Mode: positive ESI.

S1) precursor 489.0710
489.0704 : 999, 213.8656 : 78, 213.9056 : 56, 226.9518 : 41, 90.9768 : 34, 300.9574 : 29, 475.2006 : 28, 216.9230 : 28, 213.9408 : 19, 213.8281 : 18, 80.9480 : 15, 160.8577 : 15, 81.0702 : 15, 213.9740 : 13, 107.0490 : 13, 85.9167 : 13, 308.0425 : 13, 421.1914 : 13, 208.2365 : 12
Likely inorganic or metal-containing ion. Estimated probability 0.65. Elutes at 7.1 min. Collision energy 40.

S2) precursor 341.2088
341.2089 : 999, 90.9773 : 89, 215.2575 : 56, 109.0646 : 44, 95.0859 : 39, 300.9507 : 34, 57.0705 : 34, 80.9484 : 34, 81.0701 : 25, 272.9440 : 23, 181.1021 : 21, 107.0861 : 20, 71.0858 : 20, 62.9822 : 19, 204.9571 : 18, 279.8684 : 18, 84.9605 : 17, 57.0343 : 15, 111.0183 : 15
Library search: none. No confident formula. Fragments with one fitting formula: 107.0861 C8H11+, 95.0859 C7H11+, 81.0701 C6H9+, 71.0858 C5H11+, 57.0705 C4H9+, 57.0343 C3H5O+. Elutes at 7.1 min. Collision energy 40.

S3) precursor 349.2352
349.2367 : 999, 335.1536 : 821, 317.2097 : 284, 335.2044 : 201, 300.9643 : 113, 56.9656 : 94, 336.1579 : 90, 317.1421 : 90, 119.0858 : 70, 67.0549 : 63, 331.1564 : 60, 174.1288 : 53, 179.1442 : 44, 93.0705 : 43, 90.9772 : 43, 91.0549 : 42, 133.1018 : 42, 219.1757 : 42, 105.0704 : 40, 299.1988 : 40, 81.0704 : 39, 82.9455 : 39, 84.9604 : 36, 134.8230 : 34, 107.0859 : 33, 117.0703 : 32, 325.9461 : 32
Ion formula probably C19H34NaO4+. The spectrum may be mixed. Elutes at 7.2 min. Collision energy 40.

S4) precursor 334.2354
334.2358 : 999 = precursor, 216.2147 : 78, 317.2088 : 74 = C18H30NaO3+ (NH3 lost), 195.0999 : 45 = C9H16NaO3+, 90.9770 : 41, 81.0193 : 21, 216.2405 : 20, 235.1309 : 20 = C12H20NaO3+ (C6H13N lost), 300.9542 : 19, 316.2302 : 17, 81.0703 : 16 = C6H9+, 221.1155 : 16 = C11H18NaO3+, 79.0547 : 11 = C6H7+, 316.2821 : 10, 102.0336 : 10 = C7H4N+, 107.0852 : 10 = C8H11+
C18H33NNaO3+; most likely C18H33NO3 as [M+Na]+. No structure assigned. This scan alone may not settle the call. Estimated probability 0.81. The spectrum may be mixed. Elutes at 7.2 min. Collision energy 40.

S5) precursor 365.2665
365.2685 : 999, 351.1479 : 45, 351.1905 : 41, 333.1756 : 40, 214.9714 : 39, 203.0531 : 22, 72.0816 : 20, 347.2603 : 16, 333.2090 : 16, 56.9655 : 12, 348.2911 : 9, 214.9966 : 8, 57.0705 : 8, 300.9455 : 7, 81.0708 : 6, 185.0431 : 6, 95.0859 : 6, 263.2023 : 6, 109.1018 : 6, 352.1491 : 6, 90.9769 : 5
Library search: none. No confident formula. Fragments with one fitting formula: 109.1018 C8H13+, 95.0859 C7H11+, 81.0708 C6H9+, 72.0816 C4H10N+, 57.0705 C4H9+. Elutes at 7.2 min. Collision energy 40.

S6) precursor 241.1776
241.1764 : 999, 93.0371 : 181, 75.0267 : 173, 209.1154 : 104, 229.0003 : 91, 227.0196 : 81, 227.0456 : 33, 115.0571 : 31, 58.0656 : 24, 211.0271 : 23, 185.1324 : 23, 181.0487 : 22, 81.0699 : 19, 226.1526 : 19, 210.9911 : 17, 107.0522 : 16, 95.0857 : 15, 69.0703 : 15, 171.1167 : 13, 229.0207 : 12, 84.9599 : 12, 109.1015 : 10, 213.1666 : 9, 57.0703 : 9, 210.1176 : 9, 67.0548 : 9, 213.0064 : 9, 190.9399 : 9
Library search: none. No confident formula. Fragments with one fitting formula: 57.0703 C4H9+. The spectrum may be mixed. Elutes at 7.1 min. Collision energy 40.

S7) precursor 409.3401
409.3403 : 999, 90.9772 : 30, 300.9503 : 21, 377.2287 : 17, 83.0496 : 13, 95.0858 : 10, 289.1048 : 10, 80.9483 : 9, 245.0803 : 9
Ion formula C22H46N2NaO3+; adduct and structure open. This ion alone may not settle the call. The spectrum may be mixed. Elutes at 7.1 min. Collision energy 40.

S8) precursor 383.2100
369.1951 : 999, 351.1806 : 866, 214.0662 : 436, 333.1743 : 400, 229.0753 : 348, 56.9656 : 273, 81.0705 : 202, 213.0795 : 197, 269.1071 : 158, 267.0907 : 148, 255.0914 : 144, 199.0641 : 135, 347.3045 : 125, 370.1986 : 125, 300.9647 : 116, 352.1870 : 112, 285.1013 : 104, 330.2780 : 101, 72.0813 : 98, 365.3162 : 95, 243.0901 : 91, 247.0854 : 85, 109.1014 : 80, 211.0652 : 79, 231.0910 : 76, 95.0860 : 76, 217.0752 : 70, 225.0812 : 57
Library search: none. No confident formula. Fragments with one fitting formula: 109.1014 C8H13+, 95.0860 C7H11+, 81.0705 C6H9+, 72.0813 C4H10N+. The spectrum may be mixed. Elutes at 7.1 min. Collision energy 40.

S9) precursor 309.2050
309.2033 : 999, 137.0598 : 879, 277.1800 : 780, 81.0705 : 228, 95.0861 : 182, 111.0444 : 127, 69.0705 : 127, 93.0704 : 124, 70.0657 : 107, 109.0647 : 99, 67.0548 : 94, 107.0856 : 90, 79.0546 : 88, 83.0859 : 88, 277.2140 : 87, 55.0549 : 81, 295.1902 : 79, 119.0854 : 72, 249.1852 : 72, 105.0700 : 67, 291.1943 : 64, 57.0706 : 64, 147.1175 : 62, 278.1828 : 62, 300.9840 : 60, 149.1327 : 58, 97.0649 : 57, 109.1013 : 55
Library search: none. No confident formula. Losses from the precursor: CH4O to 277.1800. Fragments with one fitting formula: 149.1327 C11H17+, 147.1175 C11H15+, 119.0854 C9H11+, 111.0444 C6H7O2+, 109.1013 C8H13+, 107.0856 C8H11+, 105.0700 C8H9+, 97.0649 C6H9O+, 95.0861 C7H11+, 93.0704 C7H9+, 83.0859 C6H11+, 81.0705 C6H9+, 79.0546 C6H7+, 70.0657 C4H8N+, 69.0705 C5H9+, 67.0548 C5H7+, 57.0706 C4H9+, 55.0549 C4H7+. Elutes at 7.1 min. Collision energy 40.

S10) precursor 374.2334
374.2340 : 999 = precursor, 160.9880 : 150 = C3H6NaO4S+, 214.2534 : 13 = C14H32N+, 338.2887 : 12, 356.3000 : 8, 90.9770 : 8, 84.0811 : 8 = C5H10N+, 315.1917 : 7, 300.9482 : 7, 70.0659 : 7 = C4H8N+, 358.3094 : 6, 357.2009 : 6
Likely dodecyl-(2-hydroxy-3-sulfopropyl)-dimethylazanium, CCCCCCCCCCCC[N+](C)(C)CC(O)CS(=O)(=O)[O-] or a close isomer (C17H37NO4S, [M+Na]+). Estimated probability 0.74. Elutes at 7.1 min. Collision energy 40.
Possible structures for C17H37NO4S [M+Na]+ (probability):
  dodecyl-(2-hydroxy-3-sulfopropyl)-dimethylazanium, CCCCCCCCCCCC[N+](C)(C)CC(O)CS(=O)(=O)[O-] 74%
  other 26%

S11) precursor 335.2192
335.2189 : 999 = precursor, 317.2085 : 11 = C18H30NaO3+ (H2O lost), 300.9518 : 7
Ion formula probably C18H32NaO4+. This scan alone may not settle the call. Estimated probability 0.82. Elutes at 7.1 min. Collision energy 40.

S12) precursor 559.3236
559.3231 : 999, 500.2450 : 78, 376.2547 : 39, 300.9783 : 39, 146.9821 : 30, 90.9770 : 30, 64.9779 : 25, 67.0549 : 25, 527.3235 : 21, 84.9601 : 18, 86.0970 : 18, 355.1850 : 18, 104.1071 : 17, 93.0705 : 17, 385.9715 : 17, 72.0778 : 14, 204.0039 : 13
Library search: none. No confident formula. Fragments with one fitting formula: 104.1071 C5H14NO+, 93.0705 C7H9+, 86.0970 C5H12N+, 67.0549 C5H7+. Possible markers: 104.1071 (choline), 86.0970 (leucine or isoleucine immonium). Elutes at 7.1 min. Collision energy 40.

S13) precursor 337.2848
337.2840 : 999 = precursor, 308.2592 : 659 = C19H34NO2+ (CH3N lost), 70.0659 : 588 = C4H8N+, 81.0706 : 289 = C6H9+, 67.0549 : 258 = C5H7+, 69.0704 : 229 = C5H9+, 95.0858 : 173 = C7H11+, 83.0860 : 169 = C6H11+, 58.0659 : 167 = C3H8N+, 309.2919 : 142 = C19H37N2O+ (CO lost), 55.0551 : 114 = C4H7+, 93.0702 : 113 = C7H9+, 109.1015 : 102 = C8H13+, 140.0710 : 102 = C7H10NO2+, 97.1014 : 100 = C7H13+, 322.0501 : 97, 64.9781 : 94, 300.9705 : 89, 223.2070 : 87 = C15H27O+
Ion formula probably C20H37N2O2+. Estimated probability 0.65. The spectrum may be mixed. Elutes at 7.2 min. Collision energy 40.

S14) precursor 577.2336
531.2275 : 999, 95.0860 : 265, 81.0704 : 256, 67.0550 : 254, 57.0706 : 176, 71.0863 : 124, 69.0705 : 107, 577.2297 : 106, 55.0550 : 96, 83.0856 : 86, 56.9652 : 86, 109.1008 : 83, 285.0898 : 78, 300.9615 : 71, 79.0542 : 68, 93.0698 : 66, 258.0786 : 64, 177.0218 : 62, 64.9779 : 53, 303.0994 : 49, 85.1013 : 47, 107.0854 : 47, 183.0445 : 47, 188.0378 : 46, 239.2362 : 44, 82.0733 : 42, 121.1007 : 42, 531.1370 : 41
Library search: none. Candidate ion formulas, none certain: C35H33N2O6+, score 0.70. Top candidate: [M+H]+ of C35H32N2O6. Assuming C35H33N2O6+: fragments: 531.2275 C34H31N2O4+, 303.0994 C15H15N2O5+, 183.0445 C12H7O2+, 121.1007 C9H13+, 109.1008 C8H13+, 107.0854 C8H11+, 95.0860 C7H11+, 93.0698 C7H9+, 85.1013 C6H13+, 83.0856 C6H11+, 81.0704 C6H9+, 79.0542 C6H7+, 71.0863 C5H11+, 69.0705 C5H9+, 67.0550 C5H7+, 57.0706 C4H9+, 55.0550 C4H7+. The spectrum may be mixed. Elutes at 7.1 min. Collision energy 40.

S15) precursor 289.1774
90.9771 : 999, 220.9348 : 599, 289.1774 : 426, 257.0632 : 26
Ion formula probably C16H26NaO3+. This ion alone may not settle the call. Some main peaks are unassigned, so the spectrum may be mixed. The spectrum may be mixed. Elutes at 7.1 min. Collision energy 40.

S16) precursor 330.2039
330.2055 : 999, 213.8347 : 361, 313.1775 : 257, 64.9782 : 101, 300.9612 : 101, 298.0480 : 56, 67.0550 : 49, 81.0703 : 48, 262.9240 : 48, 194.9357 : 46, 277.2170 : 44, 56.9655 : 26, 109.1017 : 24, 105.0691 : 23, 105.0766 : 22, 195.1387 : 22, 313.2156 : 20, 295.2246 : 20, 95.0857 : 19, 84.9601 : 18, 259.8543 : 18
Ion formula probably C18H29NNaO3+. This ion alone may not settle the call. Elutes at 7.2 min. Collision energy 40.

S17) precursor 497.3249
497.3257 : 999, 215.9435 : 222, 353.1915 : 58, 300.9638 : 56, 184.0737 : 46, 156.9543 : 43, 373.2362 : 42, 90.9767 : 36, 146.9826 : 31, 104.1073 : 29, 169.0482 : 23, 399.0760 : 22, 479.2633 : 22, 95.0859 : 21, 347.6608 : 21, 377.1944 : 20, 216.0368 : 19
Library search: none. No confident formula. Fragments with one fitting formula: 104.1073 C5H14NO+, 95.0859 C7H11+. Elutes at 7.2 min. Collision energy 40.

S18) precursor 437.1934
437.1932 : 999 = precursor, 303.1204 : 18 = C15H20NaO5+, 300.9749 : 6
Ion formula probably C24H30NaO6+. This scan alone may not settle the call. Estimated probability 0.70. Elutes at 7.1 min. Collision energy 40.
Possible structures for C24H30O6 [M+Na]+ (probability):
  Dimethyldibenzylidene sorbitol, Cc1ccc(C2OC3COC(c4ccc(C)c(C)c4)OC3C(C(O)CO)O2)cc1C 9%
  CCc1ccc(C2OC3COC(c4ccc(CC)cc4)OC3C(C(O)CO)O2)cc1 3%
  other 88%

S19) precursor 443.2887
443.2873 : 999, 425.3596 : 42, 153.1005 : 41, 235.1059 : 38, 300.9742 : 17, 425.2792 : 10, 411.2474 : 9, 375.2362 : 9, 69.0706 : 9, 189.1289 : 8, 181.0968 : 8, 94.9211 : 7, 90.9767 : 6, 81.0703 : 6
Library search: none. No confident formula. Losses from the precursor: H2O to 425.2792. Fragments with one fitting formula: 81.0703 C6H9+, 69.0706 C5H9+. Elutes at 7.1 min. Collision energy 40.

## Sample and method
Sample origin: Triticum aestivum
MS platform: Thermo Q Exactive HF-X Orbitrap
Extract: 80% methanol
Method: positive polarity, C18
Material: grain
Strain: Zhoumai 22
Sample: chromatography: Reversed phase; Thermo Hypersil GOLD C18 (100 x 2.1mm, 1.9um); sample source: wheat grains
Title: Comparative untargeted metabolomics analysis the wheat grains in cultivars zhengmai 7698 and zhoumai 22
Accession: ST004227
